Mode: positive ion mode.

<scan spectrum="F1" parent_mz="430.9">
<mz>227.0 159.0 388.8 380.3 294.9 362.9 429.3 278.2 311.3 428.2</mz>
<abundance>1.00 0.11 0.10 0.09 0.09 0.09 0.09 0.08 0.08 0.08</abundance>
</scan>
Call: Reads as inorganic or metal-containing ion. This scan alone may not settle the call. (p = 0.63). Observed at 615 s.

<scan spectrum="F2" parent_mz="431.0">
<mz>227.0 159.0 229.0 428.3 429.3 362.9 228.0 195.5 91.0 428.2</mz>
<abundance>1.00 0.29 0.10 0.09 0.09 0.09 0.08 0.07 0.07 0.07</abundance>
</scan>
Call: Reads as inorganic or metal-containing ion. This scan alone may not settle the call. (p = 0.77). Observed at 644 s.

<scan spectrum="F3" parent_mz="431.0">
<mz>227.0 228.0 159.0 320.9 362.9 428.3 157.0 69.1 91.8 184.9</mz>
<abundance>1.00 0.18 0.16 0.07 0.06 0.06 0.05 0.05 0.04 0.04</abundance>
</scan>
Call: Reads as inorganic or metal-containing ion. This scan alone may not settle the call. (p = 0.55). Observed at 675 s.

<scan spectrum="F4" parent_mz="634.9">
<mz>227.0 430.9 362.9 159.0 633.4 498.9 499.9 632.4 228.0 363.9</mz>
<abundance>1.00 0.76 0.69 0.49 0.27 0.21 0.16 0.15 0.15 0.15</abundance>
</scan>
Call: Reads as inorganic or metal-containing ion. This scan alone may not settle the call. (p = 0.65). Observed at 687 s.

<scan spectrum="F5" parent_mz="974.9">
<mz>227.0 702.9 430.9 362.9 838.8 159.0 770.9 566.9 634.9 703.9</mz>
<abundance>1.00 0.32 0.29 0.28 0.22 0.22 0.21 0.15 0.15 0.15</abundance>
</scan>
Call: Best ion formula, uncertain: C62H120NO6+. This scan alone may not settle the call. Observed at 695 s.

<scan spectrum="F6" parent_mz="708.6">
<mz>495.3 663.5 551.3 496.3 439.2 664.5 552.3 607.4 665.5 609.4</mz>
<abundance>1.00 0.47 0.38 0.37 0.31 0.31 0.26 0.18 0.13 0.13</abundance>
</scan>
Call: Best ion formula, uncertain: C40H79NNaO7+. This ion alone may not settle the call. Observed at 700 s.

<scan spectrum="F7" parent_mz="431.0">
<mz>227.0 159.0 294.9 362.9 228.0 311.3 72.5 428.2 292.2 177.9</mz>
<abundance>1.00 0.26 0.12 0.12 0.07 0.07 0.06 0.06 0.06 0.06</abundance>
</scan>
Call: Reads as inorganic or metal-containing ion. This scan alone may not settle the call. (p = 0.53). Observed at 706 s.

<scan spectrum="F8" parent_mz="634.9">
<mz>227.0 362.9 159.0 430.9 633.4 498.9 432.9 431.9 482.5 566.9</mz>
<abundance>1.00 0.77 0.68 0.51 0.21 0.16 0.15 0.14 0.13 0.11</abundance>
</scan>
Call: Reads as inorganic or metal-containing ion. This scan alone may not settle the call. (p = 0.74). Observed at 708 s.

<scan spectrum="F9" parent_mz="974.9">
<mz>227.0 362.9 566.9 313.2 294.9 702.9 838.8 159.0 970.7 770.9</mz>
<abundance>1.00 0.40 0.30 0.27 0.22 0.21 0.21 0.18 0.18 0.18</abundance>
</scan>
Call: Best ion formula, uncertain: C62H120NO6+. This scan alone may not settle the call. Observed at 708 s.

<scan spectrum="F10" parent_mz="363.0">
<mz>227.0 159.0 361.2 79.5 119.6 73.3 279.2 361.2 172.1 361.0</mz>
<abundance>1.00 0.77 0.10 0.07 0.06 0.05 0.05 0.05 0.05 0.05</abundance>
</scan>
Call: Reads as inorganic or metal-containing ion. This scan alone may not settle the call. (p = 0.52). Observed at 713 s.

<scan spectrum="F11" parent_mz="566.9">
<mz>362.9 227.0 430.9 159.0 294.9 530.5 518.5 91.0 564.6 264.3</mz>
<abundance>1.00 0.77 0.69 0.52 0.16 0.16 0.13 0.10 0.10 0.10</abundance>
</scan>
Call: Reads as inorganic or metal-containing ion. This scan alone may not settle the call. (p = 0.53). Observed at 722 s.

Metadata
Sample origin: Cyanobacteria
Acquired on: maXis
Preparation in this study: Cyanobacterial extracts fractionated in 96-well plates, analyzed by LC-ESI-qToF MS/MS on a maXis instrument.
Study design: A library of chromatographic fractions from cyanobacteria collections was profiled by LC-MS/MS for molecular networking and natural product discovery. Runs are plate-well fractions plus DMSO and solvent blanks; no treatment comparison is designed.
Method: LC-ESI-qToF MS/MS, maXis
Study: Cyanobacteria
MassIVE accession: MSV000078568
